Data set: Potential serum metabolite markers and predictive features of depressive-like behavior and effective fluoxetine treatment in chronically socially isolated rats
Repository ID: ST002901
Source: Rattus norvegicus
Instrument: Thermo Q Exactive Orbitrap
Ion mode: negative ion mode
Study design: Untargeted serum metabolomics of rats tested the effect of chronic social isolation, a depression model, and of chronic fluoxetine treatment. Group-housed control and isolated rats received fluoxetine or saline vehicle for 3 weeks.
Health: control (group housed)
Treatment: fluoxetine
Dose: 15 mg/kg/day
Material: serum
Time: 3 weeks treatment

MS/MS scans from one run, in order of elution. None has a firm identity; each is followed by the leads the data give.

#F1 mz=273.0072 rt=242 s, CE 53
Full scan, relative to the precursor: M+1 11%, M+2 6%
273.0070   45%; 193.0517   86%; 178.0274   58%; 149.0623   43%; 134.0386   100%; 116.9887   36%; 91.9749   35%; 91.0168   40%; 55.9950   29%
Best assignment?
Best ion formula, uncertain: C10H9O7S-. A better scan would help confirm this.
Structure candidates for C10H10O7S [M-H]-, most likely first: ferulic acid 4-sulfate, COc1cc(C=CC(=O)O)ccc1OS(=O)(=O)O 0.27; Isoferulic acid 3-sulfate, COc1ccc(C=CC(=O)O)cc1OS(=O)(=O)O 0.03; something else 0.70
Annotated peaks: 134.0386: C8H6O2-•; 178.0274: C9H6O4-•; 193.0517: C10H9O4- (SO3 lost); 273.0070: C10H9O7S- precursor

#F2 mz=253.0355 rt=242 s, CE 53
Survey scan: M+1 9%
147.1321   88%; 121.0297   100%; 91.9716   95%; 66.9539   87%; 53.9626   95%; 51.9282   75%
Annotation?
Reads as inorganic or metal-containing ion.

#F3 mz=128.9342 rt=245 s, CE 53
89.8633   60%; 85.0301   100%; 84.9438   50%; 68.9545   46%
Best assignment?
Reads as inorganic or metal-containing ion. The spectrum may be mixed.

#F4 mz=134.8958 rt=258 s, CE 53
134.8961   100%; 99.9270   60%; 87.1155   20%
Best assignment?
Reads as inorganic or metal-containing ion. A better scan would help confirm this. The spectrum may be mixed.

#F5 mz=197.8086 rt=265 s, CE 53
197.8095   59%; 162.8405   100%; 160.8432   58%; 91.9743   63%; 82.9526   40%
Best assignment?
Reads as inorganic or metal-containing ion.

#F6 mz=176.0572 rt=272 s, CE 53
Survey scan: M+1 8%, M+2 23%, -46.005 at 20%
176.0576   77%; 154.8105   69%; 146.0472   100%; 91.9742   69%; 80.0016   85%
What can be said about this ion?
Best ion formula, uncertain: C7H6N5O-. A better scan would help confirm this.
Annotated peaks: 80.0016: C3N2O-•; 146.0472: C6H4N5- (CH2O lost); 176.0576: C7H6N5O- precursor

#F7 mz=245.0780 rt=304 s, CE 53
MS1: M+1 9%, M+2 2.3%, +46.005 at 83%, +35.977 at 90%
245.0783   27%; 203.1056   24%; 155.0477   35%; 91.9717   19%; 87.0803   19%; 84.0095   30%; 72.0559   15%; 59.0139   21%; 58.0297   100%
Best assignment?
No confident formula. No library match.

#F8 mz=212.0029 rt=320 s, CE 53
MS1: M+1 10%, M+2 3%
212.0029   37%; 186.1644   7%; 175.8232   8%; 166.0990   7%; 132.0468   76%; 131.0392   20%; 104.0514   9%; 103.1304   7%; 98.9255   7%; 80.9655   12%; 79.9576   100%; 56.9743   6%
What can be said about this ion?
Losses from the precursor: SO3 to 132.0468. No confident formula. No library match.

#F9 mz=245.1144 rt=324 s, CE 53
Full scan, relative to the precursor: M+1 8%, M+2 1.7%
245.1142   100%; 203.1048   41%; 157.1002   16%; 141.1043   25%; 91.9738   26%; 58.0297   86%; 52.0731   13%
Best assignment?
Losses from the precursor: C2H2O to 203.1048. Formula candidates: C10H17N2O5-, score 0.15. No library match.

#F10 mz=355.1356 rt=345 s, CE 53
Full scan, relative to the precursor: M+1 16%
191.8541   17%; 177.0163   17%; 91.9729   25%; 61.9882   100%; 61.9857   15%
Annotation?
Formula candidates: C13H27N2O5S2-, score 0.21. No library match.

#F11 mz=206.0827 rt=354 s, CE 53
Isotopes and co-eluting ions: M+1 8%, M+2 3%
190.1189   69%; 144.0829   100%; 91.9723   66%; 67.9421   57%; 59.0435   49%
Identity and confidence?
[M-H]- of C8H14FNO4, probably florilglutamic acid, NC(CC(CCCF)C(=O)O)C(=O)O. Much of the strong signal is not assigned to this ion.

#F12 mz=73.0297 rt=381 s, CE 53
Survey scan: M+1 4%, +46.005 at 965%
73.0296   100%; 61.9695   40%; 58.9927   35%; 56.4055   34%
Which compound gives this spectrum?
Best ion formula, uncertain: C3H5O2-. May be an in-source fragment. Much of the strong signal is not assigned to this ion.

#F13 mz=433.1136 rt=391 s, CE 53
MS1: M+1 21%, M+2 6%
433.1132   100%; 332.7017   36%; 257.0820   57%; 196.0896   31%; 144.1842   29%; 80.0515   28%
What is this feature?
Best ion formula, uncertain: C21H21O10-.

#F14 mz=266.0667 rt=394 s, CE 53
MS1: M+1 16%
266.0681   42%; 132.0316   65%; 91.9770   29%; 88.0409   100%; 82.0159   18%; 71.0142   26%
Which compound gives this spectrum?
Likely formula C12H13NO6 ([M-H]-, ion C12H12NO6-). Likely class: Carboxylic acids and derivatives.
Structure candidates for C12H13NO6 [M-H]-, most likely first: 2-[(2-phenoxyacetyl)amino]butanedioic acid, O=C(O)CC(NC(=O)COc1ccccc1)C(=O)O 0.16; 2-[[2-(4-hydroxyphenyl)acetyl]amino]butanedioic acid, O=C(O)CC(NC(=O)Cc1ccc(O)cc1)C(=O)O (in silico) 0.10; something else 0.74
Annotated peaks: 71.0142: C3H3O2-; 88.0409: C3H6NO2-; 132.0316: C4H6NO4-; 266.0681: C12H12NO6- precursor

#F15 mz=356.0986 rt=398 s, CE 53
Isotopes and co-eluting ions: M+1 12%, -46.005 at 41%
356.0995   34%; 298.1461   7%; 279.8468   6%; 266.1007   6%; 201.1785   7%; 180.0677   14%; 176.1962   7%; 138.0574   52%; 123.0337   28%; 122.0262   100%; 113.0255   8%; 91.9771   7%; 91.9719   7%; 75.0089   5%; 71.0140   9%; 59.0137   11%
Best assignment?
Best ion formula, uncertain: C15H18NO9-.
Annotated peaks: 59.0137: C2H3O2-; 71.0140: C3H3O2-; 75.0089: C2H3O3-; 113.0255: C5H5O3-; 123.0337: C6H5NO2-•; 138.0574: C7H8NO2-; 180.0677: C9H10NO3-; 356.0995: C15H18NO9- precursor

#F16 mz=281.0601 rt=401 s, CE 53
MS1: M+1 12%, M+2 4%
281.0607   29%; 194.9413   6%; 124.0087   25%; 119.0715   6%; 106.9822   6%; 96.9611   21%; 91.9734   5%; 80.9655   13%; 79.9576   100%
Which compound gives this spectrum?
Reads as inorganic or metal-containing ion.

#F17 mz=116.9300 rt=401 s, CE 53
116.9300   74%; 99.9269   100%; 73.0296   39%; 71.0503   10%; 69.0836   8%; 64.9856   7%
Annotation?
No confident formula. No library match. The spectrum may be mixed.

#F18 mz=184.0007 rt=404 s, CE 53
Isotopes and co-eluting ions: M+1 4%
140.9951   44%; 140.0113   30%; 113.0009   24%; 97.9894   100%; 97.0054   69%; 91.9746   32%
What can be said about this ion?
Losses from the precursor: HNCO to 140.9951, CO2 to 140.0113. No confident formula. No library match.

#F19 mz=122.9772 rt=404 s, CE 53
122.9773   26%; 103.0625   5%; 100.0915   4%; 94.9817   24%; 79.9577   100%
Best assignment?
Reads as inorganic or metal-containing ion.

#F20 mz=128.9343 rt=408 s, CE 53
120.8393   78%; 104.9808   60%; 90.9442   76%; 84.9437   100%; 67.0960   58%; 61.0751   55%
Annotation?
Reads as inorganic or metal-containing ion. The spectrum may be mixed.

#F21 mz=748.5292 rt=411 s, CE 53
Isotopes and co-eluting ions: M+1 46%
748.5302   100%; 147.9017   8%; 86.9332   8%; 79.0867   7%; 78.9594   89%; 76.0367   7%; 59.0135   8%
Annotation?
Formula candidates: C43H75NO7P-, score 0.25. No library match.

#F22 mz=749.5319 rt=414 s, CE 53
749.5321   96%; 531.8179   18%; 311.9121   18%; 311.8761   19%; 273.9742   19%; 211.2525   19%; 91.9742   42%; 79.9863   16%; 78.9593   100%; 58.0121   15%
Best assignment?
Best ion formula, uncertain: C40H78O10P-.
